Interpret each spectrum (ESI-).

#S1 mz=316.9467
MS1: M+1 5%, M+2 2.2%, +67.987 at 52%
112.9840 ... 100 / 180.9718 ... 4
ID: Likely salt cluster ion: C5HO6F6Na2-. (p = 0.95). Retention 470 s. Energy setting: 30.

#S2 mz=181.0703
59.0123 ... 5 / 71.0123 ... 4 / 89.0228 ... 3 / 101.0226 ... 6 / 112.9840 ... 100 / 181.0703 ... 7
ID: Composition C6H13O6-; not identified further. A better scan would help confirm this. Much of the strong signal is not assigned to this ion. The spectrum may be mixed. Retention 471 s. Energy setting: 30.

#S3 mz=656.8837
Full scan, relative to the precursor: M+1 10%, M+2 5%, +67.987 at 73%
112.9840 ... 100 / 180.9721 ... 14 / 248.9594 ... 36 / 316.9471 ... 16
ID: Reads as inorganic or metal-containing ion. (p = 0.80). Retention 477 s. Energy setting: 30.

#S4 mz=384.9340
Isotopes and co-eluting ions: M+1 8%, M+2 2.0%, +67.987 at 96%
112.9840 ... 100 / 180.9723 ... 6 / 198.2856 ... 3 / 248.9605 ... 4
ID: Likely salt cluster ion: C6O6F9Na2-. (p = 0.96). Retention 477 s. Energy setting: 30.

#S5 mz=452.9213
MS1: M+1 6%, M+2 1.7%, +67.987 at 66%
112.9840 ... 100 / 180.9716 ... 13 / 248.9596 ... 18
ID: Reads as inorganic or metal-containing ion. (p = 0.80). Retention 474 s. Energy setting: 30.

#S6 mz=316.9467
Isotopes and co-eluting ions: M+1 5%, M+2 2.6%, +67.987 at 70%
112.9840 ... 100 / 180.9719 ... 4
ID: Likely salt cluster ion: C5HO6F6Na2-. (p = 0.90). Retention 477 s. Energy setting: 30.

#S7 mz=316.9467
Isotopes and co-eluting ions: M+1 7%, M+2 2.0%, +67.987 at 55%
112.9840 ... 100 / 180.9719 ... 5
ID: Likely salt cluster ion: C5HO6F6Na2-. (p = 0.95). Retention 473 s. Energy setting: 30.

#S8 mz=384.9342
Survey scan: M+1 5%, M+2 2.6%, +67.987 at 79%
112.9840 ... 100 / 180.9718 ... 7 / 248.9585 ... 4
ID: Likely salt cluster ion: C6O6F9Na2-. (p = 0.96). Retention 470 s. Energy setting: 30.

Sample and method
Species: Homo sapiens
Acquired on: Thermo Q Exactive Plus Orbitrap
Method: HILIC, negative mode
Time: time point 16
Material: jejunum lumen supernatant
Run details: factor: Time point 16
Title: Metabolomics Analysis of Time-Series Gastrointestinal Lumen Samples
